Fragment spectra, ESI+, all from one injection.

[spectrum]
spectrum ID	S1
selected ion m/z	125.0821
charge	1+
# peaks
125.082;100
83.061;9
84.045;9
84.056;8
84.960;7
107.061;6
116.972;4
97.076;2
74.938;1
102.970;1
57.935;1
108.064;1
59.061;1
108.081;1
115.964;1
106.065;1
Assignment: Small ions: 108.081 C7H10N+, 97.076 C5H9N2+, 84.056 C3H6N3+, 84.045 C4H6NO+, 83.061 C4H7N2+, 59.061 C2H7N2+. Possible markers: 84.045 (glutamate or glutamine fragment). Elutes at 486 s.

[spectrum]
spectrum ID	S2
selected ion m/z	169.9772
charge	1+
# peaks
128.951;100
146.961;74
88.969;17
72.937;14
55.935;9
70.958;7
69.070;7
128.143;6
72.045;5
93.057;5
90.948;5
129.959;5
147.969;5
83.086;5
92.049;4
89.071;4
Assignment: Reads as inorganic or metal-containing ion. Confidence 0.80. Elutes at 490 s.

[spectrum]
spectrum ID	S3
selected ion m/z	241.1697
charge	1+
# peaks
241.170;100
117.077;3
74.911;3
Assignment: Ion formula probably C16H21N2+. A better scan would help confirm this. Elutes at 480 s.

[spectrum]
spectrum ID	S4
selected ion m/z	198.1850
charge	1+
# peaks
74.097;100 [C4H12N+]
117.960;99
198.185;46 [precursor]
100.076;36 [C5H10NO+ (C7H14 lost)]
83.086;25 [C6H11+]
135.971;23
115.964;10
97.102;10 [C7H13+]
69.070;9 [C5H9+]
90.977;9
156.176;8 [C10H22N+ (C2H2O lost)]
116.962;7
117.103;7
111.844;6
Assignment: Likely formula C12H23NO ([M+H]+, ion C12H24NO+). Confidence 0.72. Elutes at 488 s.

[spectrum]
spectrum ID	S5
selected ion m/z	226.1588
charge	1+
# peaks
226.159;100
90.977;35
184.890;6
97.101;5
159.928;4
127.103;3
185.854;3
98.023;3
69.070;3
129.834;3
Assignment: Small ions: 69.070 C5H9+. Elutes at 497 s.

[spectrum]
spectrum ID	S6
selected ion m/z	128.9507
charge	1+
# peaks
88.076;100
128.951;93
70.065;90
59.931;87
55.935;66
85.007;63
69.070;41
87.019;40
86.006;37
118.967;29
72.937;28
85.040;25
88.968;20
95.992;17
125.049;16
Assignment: Reads as inorganic or metal-containing ion. A better scan would help confirm this. Confidence 0.78. Elutes at 478 s.

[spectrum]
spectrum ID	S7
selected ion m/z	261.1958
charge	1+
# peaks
261.196;100 [precursor]
202.160;8 [C14H20N+ (C2H5NO lost)]
185.140;8
216.175;7 [C15H22N+ (CH3NO lost)]
224.162;7
Assignment: Likely formula C16H24N2O ([M+H]+, ion C16H25N2O+). Confidence 0.74. Elutes at 493 s.
Ranked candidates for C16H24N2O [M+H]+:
- 12% C=CCn1c(C)c2c(c1C)C(C)(C(N)=O)CC2(C)C
- 3% Cc1c2c(c(C)n1C1CC1)C(C)(C(N)=O)CC2(C)C
- 85% other

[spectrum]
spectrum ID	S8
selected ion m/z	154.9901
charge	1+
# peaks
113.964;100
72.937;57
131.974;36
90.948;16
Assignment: Reads as inorganic or metal-containing ion. Confidence 0.80. Elutes at 478 s.

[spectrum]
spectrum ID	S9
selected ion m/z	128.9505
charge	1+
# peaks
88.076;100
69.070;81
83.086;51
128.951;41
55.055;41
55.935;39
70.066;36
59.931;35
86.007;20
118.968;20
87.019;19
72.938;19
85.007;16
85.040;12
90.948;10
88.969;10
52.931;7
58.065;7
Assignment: Reads as inorganic or metal-containing ion. A better scan would help confirm this. Confidence 0.78. Elutes at 501 s.

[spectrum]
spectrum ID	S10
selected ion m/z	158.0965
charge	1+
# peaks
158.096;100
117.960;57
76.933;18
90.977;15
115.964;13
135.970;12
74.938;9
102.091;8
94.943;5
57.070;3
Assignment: Reads as inorganic or metal-containing ion. Confidence 0.80. Elutes at 479 s.

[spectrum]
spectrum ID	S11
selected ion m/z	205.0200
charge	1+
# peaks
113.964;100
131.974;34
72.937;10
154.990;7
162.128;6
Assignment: Reads as inorganic or metal-containing ion. Confidence 0.80. Elutes at 487 s.

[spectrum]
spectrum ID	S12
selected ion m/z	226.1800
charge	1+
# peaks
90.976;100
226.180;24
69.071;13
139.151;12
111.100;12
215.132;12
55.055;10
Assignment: Ion formula probably C13H24NO2+. A better scan would help confirm this. Elutes at 491 s.

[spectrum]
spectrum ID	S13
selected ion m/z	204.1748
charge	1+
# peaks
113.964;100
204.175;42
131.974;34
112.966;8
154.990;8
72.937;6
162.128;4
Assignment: Ion formula probably C14H22N+. This spectrum alone may not be enough to confirm it. Some main peaks are unassigned, so the spectrum may be mixed. Elutes at 489 s.

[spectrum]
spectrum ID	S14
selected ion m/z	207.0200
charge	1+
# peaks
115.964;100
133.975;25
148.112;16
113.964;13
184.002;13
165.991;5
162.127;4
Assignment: Reads as inorganic or metal-containing ion. A better scan would help confirm this. Confidence 0.78. Elutes at 487 s.

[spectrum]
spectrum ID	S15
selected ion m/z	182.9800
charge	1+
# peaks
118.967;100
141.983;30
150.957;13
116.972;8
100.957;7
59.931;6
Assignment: Reads as inorganic or metal-containing ion. Confidence 0.80. Elutes at 499 s.

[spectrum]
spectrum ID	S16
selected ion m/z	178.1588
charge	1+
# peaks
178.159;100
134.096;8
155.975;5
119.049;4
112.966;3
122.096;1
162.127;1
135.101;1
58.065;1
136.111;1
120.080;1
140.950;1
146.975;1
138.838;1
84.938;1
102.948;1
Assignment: Likely formula C12H19N ([M+H]+, ion C12H20N+). Elutes at 491 s.

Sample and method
Organism: Rattus
Instrument: Q Exactive
Preparation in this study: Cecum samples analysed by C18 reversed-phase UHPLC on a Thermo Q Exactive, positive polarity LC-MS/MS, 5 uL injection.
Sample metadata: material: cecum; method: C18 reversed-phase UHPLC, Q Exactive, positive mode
Data set: SEED - Rat Cecum
Tags: SEED, CMI, rat, cecum
